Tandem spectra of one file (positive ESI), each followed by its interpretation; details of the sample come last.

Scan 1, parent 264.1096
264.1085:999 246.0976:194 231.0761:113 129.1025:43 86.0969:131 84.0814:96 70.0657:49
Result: Small ions: 129.1025 C6H13N2O+, 86.0969 C5H12N+, 84.0814 C5H10N+, 70.0657 C4H8N+. Often a marker: 86.0969 (leucine or isoleucine immonium), 84.0814 (lysine or pipecolate immonium), 70.0657 (proline immonium); isomers are possible. Eluted at 59 s.

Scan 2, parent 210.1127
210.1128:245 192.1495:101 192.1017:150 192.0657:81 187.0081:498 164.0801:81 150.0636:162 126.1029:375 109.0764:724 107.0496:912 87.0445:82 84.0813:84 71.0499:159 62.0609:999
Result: Mass differences fit H2O to 192.1017. Best ion formula, uncertain: C11H16NO3+. Confidence 0.88. Eluted at 61 s.

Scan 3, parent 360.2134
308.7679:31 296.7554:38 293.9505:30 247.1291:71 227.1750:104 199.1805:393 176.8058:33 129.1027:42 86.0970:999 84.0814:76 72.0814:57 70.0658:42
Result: C16H30N3O6+; most likely C16H29N3O6 as [M+H]+. No structure assigned. Confidence 1.00. Eluted at 68 s.
Candidates for C16H29N3O6 [M+H]+, with the chance of each: Ile-Ile-Asp, CCC(C)C(N)C(=O)NC(C(=O)NC(CC(=O)O)C(=O)O)C(C)CC (0.11); Ile-Leu-Asp, CCC(C)C(N)C(=O)NC(CC(C)C)C(=O)NC(CC(=O)O)C(=O)O (0.09); Leu-Ile-Asp, CCC(C)C(NC(=O)C(N)CC(C)C)C(=O)NC(CC(=O)O)C(=O)O (0.08); Leu-Leu-Asp, CC(C)CC(N)C(=O)NC(CC(C)C)C(=O)NC(CC(=O)O)C(=O)O (0.06); other (0.66)

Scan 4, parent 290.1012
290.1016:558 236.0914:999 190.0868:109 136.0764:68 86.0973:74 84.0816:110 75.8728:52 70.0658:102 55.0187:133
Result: C13H17NNaO5+; most likely C13H17NO5 as [M+Na]+. No structure assigned. This ion alone may not settle the call. Confidence 0.74. Eluted at 74 s.

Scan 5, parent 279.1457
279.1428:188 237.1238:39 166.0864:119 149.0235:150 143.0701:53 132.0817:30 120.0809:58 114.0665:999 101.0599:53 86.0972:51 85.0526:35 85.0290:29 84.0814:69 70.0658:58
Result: [M+H]+ of C13H18N4O3; a weak lead is CN(CC(=O)NC(Cc1ccccc1)C(=O)O)C(=N)N or something close to it. Confidence 0.70. Eluted at 84 s.
Candidates for C13H18N4O3 [M+H]+, with the chance of each: CN(CC(=O)NC(Cc1ccccc1)C(=O)O)C(=N)N (0.70); other (0.30)

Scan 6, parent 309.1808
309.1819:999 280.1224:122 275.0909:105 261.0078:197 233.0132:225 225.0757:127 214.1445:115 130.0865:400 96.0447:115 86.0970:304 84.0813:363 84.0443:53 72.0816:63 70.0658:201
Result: Best ion formula, uncertain: C16H25N2O4+. Confidence 0.64. Eluted at 96 s.

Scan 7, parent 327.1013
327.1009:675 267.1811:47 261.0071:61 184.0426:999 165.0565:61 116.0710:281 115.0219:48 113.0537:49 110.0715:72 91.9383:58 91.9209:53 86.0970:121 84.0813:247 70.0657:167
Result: Small ions: 116.0710 C5H10NO2+, 110.0715 C5H8N3+, 86.0970 C5H12N+, 84.0813 C5H10N+, 70.0657 C4H8N+. Often a marker: 84.0813 (lysine or pipecolate immonium), 70.0657 (proline immonium); isomers are possible. Eluted at 114 s.

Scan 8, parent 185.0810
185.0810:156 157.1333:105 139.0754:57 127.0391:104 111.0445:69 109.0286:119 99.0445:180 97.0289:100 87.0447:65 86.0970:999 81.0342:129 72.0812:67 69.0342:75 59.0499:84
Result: Small ions: 127.0391 C6H7O3+, 111.0445 C6H7O2+, 109.0286 C6H5O2+, 99.0445 C5H7O2+, 97.0289 C5H5O2+, 81.0342 C5H5O+, 69.0342 C4H5O+, 59.0499 C3H7O+. Eluted at 122 s.

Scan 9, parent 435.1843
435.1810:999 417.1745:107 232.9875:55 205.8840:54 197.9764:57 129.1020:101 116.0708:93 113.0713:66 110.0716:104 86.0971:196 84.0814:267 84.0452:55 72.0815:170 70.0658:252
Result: Mass differences fit H2O to 417.1745. Small ions: 116.0708 C5H10NO2+, 113.0713 C5H9N2O+, 110.0716 C5H8N3+, 86.0971 C5H12N+, 84.0814 C5H10N+, 84.0452 C4H6NO+, 72.0815 C4H10N+, 70.0658 C4H8N+. Often a marker: 110.0716 (histidine immonium), 86.0971 (leucine or isoleucine immonium), 84.0814 (lysine or pipecolate immonium); isomers are possible. Candidate ion formulas, none certain: C18H28N4NaO7+ (81% of fragment height). Eluted at 123 s.

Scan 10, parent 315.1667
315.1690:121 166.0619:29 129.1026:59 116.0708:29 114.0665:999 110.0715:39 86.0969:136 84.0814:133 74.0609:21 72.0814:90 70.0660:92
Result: Small ions: 129.1026 C6H13N2O+, 114.0665 C4H8N3O+, 86.0969 C5H12N+, 84.0814 C5H10N+, 72.0814 C4H10N+, 70.0660 C4H8N+. Candidate ion formulas, none certain: C13H23N4O5+ (84% of fragment height). Eluted at 125 s.

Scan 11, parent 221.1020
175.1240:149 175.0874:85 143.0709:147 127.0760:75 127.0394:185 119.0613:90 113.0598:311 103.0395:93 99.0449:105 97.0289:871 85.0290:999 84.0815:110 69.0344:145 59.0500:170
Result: Mass differences fit C6H10O5 to 59.0500. Small ions: 143.0709 C7H11O3+, 127.0760 C7H11O2+, 113.0598 C6H9O2+, 103.0395 C4H7O3+, 99.0449 C5H7O2+, 85.0290 C4H5O2+, 84.0815 C5H10N+. Eluted at 128 s.

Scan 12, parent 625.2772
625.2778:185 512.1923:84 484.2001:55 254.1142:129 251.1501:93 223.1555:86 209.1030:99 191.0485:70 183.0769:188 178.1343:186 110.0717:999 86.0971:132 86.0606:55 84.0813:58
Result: Small ions: 110.0717 C5H8N3+, 86.0971 C5H12N+, 86.0606 C4H8NO+, 84.0813 C5H10N+. Often a marker: 110.0717 (histidine immonium); isomers are possible. Eluted at 130 s.

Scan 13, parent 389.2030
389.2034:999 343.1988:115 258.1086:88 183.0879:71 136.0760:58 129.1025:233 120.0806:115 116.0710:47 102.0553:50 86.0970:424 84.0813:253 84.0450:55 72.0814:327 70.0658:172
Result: Mass differences fit CH2O2 to 343.1988. Small ions: 136.0760 C8H10NO+, 129.1025 C6H13N2O+, 120.0806 C8H10N+, 86.0970 C5H12N+, 84.0813 C5H10N+, 84.0450 C4H6NO+, 72.0814 C4H10N+, 70.0658 C4H8N+. Often a marker: 120.0806 (phenylalanine immonium), 86.0970 (leucine or isoleucine immonium), 84.0813 (lysine or pipecolate immonium); isomers are possible. Candidate ion formulas, none certain: C16H29N4O7+ (100% of fragment height). Top candidate: [M+H]+ of C16H28N4O7. Eluted at 131 s.

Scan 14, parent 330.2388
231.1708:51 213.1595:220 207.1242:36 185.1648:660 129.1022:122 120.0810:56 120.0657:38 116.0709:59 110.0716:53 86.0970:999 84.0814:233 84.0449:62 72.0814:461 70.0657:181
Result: C16H32N3O4+; most likely C16H31N3O4 as [M+H]+. No structure assigned. Confidence 0.98. Eluted at 132 s.
Candidates for C16H31N3O4 [M+H]+, with the chance of each: Leu-Val-Val, CC(C)CC(N)C(=O)NC(C(=O)NC(C(=O)O)C(C)C)C(C)C (0.11); Ile-Val-Val, CCC(C)C(N)C(=O)NC(C(=O)NC(C(=O)O)C(C)C)C(C)C (0.05); Val-Ile-Val, CCC(C)C(NC(=O)C(N)C(C)C)C(=O)NC(C(=O)O)C(C)C (0.05); Val-Leu-Val, CC(C)CC(NC(=O)C(N)C(C)C)C(=O)NC(C(=O)O)C(C)C (0.03); other (0.76)

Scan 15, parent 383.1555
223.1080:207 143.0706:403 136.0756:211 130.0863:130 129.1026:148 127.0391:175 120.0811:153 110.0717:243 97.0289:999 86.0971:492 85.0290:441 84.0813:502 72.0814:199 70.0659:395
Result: Small ions: 143.0706 C7H11O3+, 110.0717 C5H8N3+, 97.0289 C5H5O2+, 86.0971 C5H12N+, 85.0290 C4H5O2+, 84.0813 C5H10N+, 72.0814 C4H10N+, 70.0659 C4H8N+. Often a marker: 110.0717 (histidine immonium), 86.0971 (leucine or isoleucine immonium), 84.0813 (lysine or pipecolate immonium); isomers are possible. Candidate ion formulas, none certain: C16H23N4O7+ (97% of fragment height). Eluted at 133 s.

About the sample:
Organism or sample type: Homo sapiens
Instrument: Q Exactive
Material: feces
Time: visit T1
Clinical group: rheumatoid arthritis
Extract: methanol-water (1:1)
Treatment: anti-inflammatory diet
Method: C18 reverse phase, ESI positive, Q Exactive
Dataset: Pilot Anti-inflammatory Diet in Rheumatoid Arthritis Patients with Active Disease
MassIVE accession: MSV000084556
